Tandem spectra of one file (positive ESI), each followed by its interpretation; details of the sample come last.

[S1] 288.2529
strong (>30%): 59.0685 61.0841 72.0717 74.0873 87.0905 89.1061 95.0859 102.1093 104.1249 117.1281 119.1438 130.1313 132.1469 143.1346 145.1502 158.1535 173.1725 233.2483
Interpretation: Ion formula C16H34NO3+; adduct and structure open. A better scan would help confirm this. Much of the strong signal is not assigned to this ion. Elutes at 2.0 min. Collision energy 30.

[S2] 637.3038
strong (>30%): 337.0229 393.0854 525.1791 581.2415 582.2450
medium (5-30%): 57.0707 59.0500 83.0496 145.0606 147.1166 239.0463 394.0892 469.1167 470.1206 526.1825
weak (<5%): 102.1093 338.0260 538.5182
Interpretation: Ion formula probably C33H51O8P2+. Elutes at 2.0 min. Collision energy 30.
Peak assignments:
  57.0707 C4H9+
  59.0500 C3H7O+
  83.0496 C5H7O+
  147.1166 C11H15+
  239.0463 C11H12O4P+
  337.0229 C11H15O8P2+
  393.0854 C15H23O8P2+
  469.1167 C21H27O8P2+
  525.1791 C25H35O8P2+
  581.2415 C29H43O8P2+ loss of C4H8
Structure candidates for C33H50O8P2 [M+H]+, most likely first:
  CC(C)(C)c1ccc(OP2(=O)OCC3(CO2)COP(=O)(Oc2ccc(C(C)(C)C)cc2C(C)(C)C)OC3)c(C(C)(C)C)c1, p=0.47
  none of these, p=0.53

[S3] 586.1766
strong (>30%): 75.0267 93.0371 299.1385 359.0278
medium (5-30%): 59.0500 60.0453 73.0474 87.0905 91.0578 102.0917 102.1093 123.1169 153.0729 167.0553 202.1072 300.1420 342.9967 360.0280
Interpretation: Fragments with one fitting formula: 123.1169 C9H15+, 102.0917 C5H12NO+. Elutes at 2.0 min. Collision energy 30.

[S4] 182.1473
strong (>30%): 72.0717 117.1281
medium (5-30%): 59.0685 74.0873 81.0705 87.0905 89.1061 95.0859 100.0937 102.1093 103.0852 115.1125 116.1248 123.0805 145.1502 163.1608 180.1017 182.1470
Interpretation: Unknown. Elutes at 2.0 min. Collision energy 30.

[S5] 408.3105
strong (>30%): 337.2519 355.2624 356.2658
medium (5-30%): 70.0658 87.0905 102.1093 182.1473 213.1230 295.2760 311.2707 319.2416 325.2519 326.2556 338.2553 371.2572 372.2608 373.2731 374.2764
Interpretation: Ion formula probably C24H42NO4+. This ion alone may not settle the call. Elutes at 2.1 min. Collision energy 30.
Peak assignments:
  319.2416 C24H31+ loss of H11NO4
  325.2519 C23H33O+ loss of CH9NO3
  337.2519 C24H33O+ loss of H9NO3
  355.2624 C24H35O2+ loss of 2 H2O + NH3
  373.2731 C24H37O3+ loss of H2O + NH3

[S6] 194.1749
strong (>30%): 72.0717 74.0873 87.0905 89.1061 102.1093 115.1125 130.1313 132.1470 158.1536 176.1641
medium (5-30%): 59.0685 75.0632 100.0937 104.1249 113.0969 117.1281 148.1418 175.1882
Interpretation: Ion formula probably C9H24NO3+. Much of the strong signal is not assigned to this ion. Elutes at 2.1 min. Collision energy 30.

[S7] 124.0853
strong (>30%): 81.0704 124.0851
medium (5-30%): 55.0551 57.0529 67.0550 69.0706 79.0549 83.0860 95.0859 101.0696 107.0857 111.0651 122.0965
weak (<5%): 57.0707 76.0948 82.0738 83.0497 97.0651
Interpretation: No annotation. Elutes at 2.1 min. Collision energy 30.

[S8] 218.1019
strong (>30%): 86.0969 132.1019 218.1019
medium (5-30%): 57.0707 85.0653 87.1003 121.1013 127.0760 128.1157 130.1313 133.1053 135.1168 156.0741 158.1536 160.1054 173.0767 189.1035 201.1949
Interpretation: Ion formula probably C9H16NO5+. Elutes at 2.1 min. Collision energy 30.
Peak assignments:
  57.0707 C4H9+
  85.0653 C5H9O+
  86.0969 C5H12N+
  127.0760 C7H11O2+ loss of C2H5NO3
  132.1019 C6H14NO2+ loss of C3H2O3
  218.1019 C9H16NO5+ (precursor)

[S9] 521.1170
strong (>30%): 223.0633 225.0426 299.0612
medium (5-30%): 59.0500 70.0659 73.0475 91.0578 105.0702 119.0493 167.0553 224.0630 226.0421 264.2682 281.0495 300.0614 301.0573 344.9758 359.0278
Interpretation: Likely siloxane background ion. Elutes at 2.1 min. Collision energy 30.

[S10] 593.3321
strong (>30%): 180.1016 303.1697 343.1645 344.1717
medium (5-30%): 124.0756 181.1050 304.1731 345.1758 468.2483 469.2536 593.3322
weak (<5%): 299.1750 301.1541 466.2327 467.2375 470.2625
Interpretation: [M+H]+ of C33H44N4O6; a weak lead is Urobilinogen, CCC1=C(C)C(Cc2[nH]c(Cc3[nH]c(CC4NC(=O)C(C)=C4CC)c(C)c3CCC(=O)O)c(CCC(=O)O)c2C)NC1=O or something close to it. Elutes at 2.1 min. Collision energy 30.
Peak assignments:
  124.0756 C7H10NO+
  180.1016 C10H14NO2+
  301.1541 C17H21N2O3+
  303.1697 C17H23N2O3+
  343.1645 C19H23N2O4+
  468.2483 C26H34N3O5+
  593.3322 C33H45N4O6+ (precursor)
Structure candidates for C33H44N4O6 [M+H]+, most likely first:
  Urobilinogen, CCC1=C(C)C(Cc2[nH]c(Cc3[nH]c(CC4NC(=O)C(C)=C4CC)c(C)c3CCC(=O)O)c(CCC(=O)O)c2C)NC1=O, p=0.37
  CCC1=C(C)C(Cc2[nH]c(Cc3[nH]c(CC4NC(=O)C(CC)=C4C)c(C)c3CCC(=O)O)c(CCC(=O)O)c2C)NC1=O, p=0.06
  none of these, p=0.57

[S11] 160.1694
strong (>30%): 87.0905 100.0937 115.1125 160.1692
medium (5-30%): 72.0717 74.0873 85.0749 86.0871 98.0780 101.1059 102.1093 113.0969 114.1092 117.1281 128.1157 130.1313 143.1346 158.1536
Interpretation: Ion formula probably C9H22NO+. Elutes at 2.1 min. Collision energy 30.

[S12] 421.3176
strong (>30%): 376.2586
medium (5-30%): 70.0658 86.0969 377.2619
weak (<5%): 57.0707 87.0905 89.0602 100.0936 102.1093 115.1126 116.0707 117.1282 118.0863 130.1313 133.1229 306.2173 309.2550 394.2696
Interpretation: Ion formula probably C23H41N4O3+. Elutes at 2.1 min. Collision energy 30.
Peak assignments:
  70.0658 C4H8N+
  86.0969 C5H12N+
  116.0707 C5H10NO2+
  309.2550 C18H33N2O2+
  376.2586 C21H34N3O3+ loss of C2H7N

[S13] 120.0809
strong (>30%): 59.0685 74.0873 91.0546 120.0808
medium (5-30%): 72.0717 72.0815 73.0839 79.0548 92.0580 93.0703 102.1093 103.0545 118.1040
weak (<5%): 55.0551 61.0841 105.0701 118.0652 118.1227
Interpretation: Ion formula probably C8H10N+. Elutes at 2.1 min. Collision energy 30.

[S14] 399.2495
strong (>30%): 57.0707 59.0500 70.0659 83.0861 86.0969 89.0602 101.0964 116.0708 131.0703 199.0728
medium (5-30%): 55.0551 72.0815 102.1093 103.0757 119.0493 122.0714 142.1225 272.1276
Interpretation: Fragments with one fitting formula: 131.0703 C6H11O3+, 122.0714 C6H8N3+, 116.0708 C5H10NO2+, 103.0757 C5H11O2+, 101.0964 C6H13O+, 89.0602 C4H9O2+, 86.0969 C5H12N+, 83.0861 C6H11+, 72.0815 C4H10N+, 70.0659 C4H8N+. Commonly read as 89.0602 (polyethylene glycol unit), 86.0969 (leucine or isoleucine immonium), 70.0659 (proline immonium), though other structures fit. Elutes at 2.1 min. Collision energy 30.

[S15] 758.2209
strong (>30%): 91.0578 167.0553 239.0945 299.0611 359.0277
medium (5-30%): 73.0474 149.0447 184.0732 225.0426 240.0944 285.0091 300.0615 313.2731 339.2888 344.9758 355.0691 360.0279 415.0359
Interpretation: Likely siloxane background ion. Elutes at 2.1 min. Collision energy 30.

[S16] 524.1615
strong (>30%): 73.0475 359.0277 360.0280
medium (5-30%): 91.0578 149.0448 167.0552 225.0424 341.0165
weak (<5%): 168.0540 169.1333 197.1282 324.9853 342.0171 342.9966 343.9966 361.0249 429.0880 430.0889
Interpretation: Likely siloxane background ion. Elutes at 2.1 min. Collision energy 30.

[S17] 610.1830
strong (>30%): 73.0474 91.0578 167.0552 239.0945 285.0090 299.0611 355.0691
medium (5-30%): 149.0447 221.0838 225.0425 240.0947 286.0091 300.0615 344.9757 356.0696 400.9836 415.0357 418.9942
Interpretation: Likely siloxane background ion. Elutes at 2.1 min. Collision energy 30.

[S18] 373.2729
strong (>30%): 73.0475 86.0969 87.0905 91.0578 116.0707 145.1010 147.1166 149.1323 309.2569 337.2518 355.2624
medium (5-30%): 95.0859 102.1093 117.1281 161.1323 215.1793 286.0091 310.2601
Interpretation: Precursor loses H2O to 355.2624, 2 H2O to 337.2518, CH2O2 + H2O to 309.2569. Fragments with one fitting formula: 161.1323 C12H17+, 149.1323 C11H17+, 147.1166 C11H15+, 145.1010 C11H13+, 117.1281 C7H17O+, 116.0707 C5H10NO2+, 95.0859 C7H11+, 86.0969 C5H12N+. Commonly read as 86.0969 (leucine or isoleucine immonium), though other structures fit. Elutes at 2.1 min. Collision energy 30.

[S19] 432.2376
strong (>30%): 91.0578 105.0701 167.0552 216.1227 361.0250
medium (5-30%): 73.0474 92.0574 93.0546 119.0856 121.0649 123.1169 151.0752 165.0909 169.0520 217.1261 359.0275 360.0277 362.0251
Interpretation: Ion formula probably C24H34NO6+. The call may need more than this one scan. Elutes at 2.1 min. Collision energy 30.
Peak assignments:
  93.0546 C3H9O3+
  105.0701 C8H9+
  119.0856 C9H11+
  121.0649 C8H9O+
  123.1169 C9H15+
  151.0752 C9H11O2+
  165.0909 C10H13O2+
  167.0552 C5H11O6+
  169.0520 C11H7NO+•
  216.1227 C10H18NO4+

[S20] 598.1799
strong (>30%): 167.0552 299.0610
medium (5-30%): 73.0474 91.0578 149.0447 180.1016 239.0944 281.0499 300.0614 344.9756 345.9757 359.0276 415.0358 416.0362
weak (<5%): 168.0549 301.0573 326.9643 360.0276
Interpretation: Likely siloxane background ion. Elutes at 2.1 min. Collision energy 30.

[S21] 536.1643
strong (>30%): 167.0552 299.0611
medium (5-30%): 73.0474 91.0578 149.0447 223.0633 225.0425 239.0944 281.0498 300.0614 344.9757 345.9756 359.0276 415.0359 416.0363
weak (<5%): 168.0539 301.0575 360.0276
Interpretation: Likely siloxane background ion. Elutes at 2.1 min. Collision energy 30.

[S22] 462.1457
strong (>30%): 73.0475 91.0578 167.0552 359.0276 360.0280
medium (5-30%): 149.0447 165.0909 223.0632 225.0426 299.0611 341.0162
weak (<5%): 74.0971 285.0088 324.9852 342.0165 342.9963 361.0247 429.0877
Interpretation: Likely siloxane background ion. Elutes at 2.1 min. Collision energy 30.

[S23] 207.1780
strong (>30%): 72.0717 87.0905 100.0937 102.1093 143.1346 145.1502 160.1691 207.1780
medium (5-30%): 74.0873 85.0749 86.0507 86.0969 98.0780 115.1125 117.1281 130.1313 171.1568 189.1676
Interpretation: Precursor loses H2O to 189.1676, 2 H2O to 171.1568. Fragments with one fitting formula: 117.1281 C7H17O+. Elutes at 2.1 min. Collision energy 30.

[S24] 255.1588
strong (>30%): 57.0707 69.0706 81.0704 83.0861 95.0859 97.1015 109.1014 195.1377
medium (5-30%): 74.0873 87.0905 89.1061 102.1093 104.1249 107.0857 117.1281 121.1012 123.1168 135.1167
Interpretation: Precursor loses C2H4O2 to 195.1377, C5H8O4 to 123.1168, C6H10O4 to 109.1014. Fragments with one fitting formula: 135.1167 C10H15+, 123.1168 C9H15+, 121.1012 C9H13+, 117.1281 C7H17O+, 109.1014 C8H13+, 107.0857 C8H11+, 97.1015 C7H13+, 95.0859 C7H11+, 83.0861 C6H11+, 81.0704 C6H9+, 69.0706 C5H9+. Elutes at 2.2 min. Collision energy 30.

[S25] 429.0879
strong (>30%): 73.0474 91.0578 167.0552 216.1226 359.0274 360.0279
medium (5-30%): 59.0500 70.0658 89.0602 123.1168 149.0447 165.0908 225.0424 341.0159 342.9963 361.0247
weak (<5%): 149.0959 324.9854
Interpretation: Likely siloxane background ion. Elutes at 2.2 min. Collision energy 30.

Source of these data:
Source: Mus musculus gut microbiota
Acquired on: Thermo Q Exactive Orbitrap
Treatment: 13C-cellulose
Method: HILIC positive mode
Dose: 4 g/L
Time: 24 h
Material: culture medium of fecal microbiota
Sample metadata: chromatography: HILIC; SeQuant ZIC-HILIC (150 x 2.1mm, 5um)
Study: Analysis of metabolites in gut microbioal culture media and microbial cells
